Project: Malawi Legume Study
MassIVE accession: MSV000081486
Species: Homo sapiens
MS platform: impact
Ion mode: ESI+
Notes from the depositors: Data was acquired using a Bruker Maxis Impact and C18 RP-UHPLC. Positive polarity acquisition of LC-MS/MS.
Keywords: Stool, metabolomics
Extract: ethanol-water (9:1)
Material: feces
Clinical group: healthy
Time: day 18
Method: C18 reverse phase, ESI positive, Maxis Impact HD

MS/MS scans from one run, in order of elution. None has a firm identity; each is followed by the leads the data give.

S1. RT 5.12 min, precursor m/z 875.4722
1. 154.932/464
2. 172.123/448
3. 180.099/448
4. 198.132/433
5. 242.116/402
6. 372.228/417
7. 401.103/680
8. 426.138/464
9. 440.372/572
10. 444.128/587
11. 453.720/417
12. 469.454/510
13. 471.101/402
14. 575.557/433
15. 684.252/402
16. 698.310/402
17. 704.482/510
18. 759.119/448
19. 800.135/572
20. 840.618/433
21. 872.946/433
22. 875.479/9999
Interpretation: Tentative composition C45H72NaO15+. A better scan would help confirm this.

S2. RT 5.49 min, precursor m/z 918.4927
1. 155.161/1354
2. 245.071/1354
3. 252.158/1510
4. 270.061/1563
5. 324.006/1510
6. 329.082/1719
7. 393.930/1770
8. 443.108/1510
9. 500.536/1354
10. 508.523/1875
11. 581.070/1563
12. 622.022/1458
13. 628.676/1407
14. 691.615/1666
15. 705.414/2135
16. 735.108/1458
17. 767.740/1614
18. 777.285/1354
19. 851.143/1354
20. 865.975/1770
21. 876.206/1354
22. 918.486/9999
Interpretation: Tentative composition C47H74NaO16+. What was isolated is the M+1 isotope of that ion.

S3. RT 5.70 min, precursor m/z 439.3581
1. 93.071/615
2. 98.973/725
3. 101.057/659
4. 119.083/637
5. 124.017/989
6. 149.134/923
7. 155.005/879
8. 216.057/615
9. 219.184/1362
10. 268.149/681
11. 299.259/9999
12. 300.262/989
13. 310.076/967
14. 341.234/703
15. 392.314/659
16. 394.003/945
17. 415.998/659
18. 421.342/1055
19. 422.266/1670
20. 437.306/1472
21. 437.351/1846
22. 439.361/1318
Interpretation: Tentative composition C30H47O2+. Much of the strong signal is not assigned to this ion.

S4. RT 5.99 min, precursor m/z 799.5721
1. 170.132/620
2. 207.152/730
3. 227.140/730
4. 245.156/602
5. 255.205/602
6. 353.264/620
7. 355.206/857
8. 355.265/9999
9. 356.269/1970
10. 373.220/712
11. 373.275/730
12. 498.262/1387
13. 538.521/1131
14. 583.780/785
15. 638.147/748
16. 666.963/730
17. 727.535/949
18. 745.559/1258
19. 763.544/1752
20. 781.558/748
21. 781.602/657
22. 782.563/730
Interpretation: Tentative composition C48H79O9+.
Peaks:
  m/z 781.558 C48H77O8+ loss of H2O
  m/z 763.544 C48H75O7+ loss of 2 H2O
  m/z 745.559 C45H77O8+ loss of C3H2O
  m/z 373.275 C24H37O3+
  m/z 373.220 C19H33O7+
  m/z 355.265 C24H35O2+
  m/z 355.206 C26H27O+
Candidates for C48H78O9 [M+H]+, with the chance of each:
  CC(CCC(=O)OC1CCC2(C)C(C1)CC(O)C1C2CC(O)C2(C)C(C(C)CCC(=O)O)CCC12)C1CCC2C3C(O)CC4CC(O)CCC4(C)C3CC(O)C12C: 21%
  none of these: 79%

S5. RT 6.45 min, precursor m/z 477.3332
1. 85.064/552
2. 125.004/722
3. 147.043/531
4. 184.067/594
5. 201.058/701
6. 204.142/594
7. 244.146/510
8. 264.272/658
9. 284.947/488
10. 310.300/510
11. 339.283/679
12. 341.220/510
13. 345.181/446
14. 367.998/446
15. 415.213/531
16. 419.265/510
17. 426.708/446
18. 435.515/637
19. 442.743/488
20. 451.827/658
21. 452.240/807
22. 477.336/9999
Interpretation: Tentative composition C30H46NaO3+. This ion alone may not settle the call.

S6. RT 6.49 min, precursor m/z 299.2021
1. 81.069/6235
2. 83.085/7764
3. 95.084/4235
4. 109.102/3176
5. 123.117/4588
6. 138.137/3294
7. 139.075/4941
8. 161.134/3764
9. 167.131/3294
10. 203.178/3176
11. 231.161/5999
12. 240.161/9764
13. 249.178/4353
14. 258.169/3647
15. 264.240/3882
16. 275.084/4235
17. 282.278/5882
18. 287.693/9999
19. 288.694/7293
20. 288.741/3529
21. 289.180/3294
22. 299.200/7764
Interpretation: Tentative composition C20H27O2+. A better scan would help confirm this.

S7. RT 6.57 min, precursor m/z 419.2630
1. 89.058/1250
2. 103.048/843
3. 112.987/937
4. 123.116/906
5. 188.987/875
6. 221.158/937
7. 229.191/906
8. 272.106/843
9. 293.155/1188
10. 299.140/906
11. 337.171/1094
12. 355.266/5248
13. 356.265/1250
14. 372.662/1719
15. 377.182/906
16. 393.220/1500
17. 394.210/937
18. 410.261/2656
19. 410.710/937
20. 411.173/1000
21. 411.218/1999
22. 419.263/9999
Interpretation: By mass alone: 123.116 C9H15+, 89.058 C4H9O2+. No confident formula. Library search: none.

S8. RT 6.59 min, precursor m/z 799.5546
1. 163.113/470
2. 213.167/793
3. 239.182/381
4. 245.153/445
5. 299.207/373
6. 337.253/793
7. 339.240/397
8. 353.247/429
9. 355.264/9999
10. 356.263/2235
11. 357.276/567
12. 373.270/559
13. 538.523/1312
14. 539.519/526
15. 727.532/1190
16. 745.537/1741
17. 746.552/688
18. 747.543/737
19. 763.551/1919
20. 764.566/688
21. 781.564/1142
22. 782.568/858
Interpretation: Tentative composition C40H81NO12P+. What was isolated is the M+1 isotope of that ion.

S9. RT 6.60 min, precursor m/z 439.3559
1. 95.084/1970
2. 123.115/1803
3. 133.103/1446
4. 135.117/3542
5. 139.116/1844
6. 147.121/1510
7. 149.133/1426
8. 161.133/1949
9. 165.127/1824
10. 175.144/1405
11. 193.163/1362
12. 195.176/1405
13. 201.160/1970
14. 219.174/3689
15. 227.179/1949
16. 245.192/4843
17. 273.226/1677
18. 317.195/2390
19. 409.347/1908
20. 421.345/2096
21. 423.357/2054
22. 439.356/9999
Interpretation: Composition C30H47O2+; not identified further. A better scan would help confirm this.

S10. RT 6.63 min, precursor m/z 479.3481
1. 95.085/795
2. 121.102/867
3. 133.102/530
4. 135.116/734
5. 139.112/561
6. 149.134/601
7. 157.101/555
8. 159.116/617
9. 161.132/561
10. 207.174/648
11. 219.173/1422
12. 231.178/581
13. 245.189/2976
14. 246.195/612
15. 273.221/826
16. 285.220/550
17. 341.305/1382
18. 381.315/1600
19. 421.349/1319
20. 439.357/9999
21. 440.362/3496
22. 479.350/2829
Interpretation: Likely formula C30H48O3 ([M+Na]+, ion C30H48NaO3+).
Peaks:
  m/z 479.350 precursor
  m/z 421.349 C30H45O+ loss of H3NaO2
  m/z 341.305 C21H41O3+
  m/z 273.221 C19H29O+
  m/z 207.174 C14H23O+
  m/z 161.132 C12H17+
  m/z 159.116 C12H15+
  m/z 157.101 C12H13+
  m/z 139.112 C9H15O+
  m/z 135.116 C10H15+
  m/z 121.102 C9H13+
  m/z 95.085 C7H11+
Candidates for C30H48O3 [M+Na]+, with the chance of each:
  Trametenolic acid, CC(C)=CCCC(C(=O)O)C1CCC2(C)C3=C(CCC12C)C1(C)CCC(O)C(C)(C)C1CC3: 4%
  Oleanolic acid, CC1(C)CCC2(C(=O)O)CCC3(C)C(=CCC4C5(C)CCC(O)C(C)(C)C5CCC43C)C2C1: 4%
  Ganoderique acid Z, CC(=CCCC(C)C1CCC2(C)C3=C(CCC12C)C1(C)CCC(O)C(C)(C)C1CC3)C(=O)O: 4%
  Bryonolic acid, CC1(C(=O)O)CCC2(C)CCC3(C)C4=C(CCC3(C)C2C1)C1(C)CCC(O)C(C)(C)C1CC4: 4%
  Katonic acid, CC1(C(=O)O)CCC2(C)CCC3(C)C(=CCC4C5(C)CCC(O)C(C)(C)C5CCC43C)C2C1: 3%
  none of these: 81%

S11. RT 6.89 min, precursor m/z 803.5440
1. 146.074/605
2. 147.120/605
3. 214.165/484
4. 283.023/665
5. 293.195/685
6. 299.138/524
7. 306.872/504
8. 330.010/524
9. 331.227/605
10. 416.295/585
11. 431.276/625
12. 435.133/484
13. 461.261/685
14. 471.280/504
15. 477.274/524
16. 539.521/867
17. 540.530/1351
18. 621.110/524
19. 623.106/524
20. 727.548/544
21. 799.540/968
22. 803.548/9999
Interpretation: Tentative composition C48H76NaO8+. This ion alone may not settle the call.

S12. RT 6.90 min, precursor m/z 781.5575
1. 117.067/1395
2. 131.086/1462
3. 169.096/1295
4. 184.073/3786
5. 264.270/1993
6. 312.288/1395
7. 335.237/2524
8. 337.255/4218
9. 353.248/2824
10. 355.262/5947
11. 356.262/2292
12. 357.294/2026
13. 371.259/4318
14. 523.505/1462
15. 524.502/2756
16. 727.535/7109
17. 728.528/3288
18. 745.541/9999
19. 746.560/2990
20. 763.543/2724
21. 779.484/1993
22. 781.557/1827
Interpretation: Precursor loses H2O to 763.543. By mass alone: 131.086 C10H11+. No confident formula. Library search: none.

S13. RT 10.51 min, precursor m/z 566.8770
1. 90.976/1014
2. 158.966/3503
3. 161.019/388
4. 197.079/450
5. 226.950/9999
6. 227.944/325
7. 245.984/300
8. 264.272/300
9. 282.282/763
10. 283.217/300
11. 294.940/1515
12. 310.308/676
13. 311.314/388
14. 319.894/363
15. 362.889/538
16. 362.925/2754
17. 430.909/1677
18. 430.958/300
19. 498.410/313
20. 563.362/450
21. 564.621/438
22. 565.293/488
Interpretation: Likely inorganic or metal-containing ion.
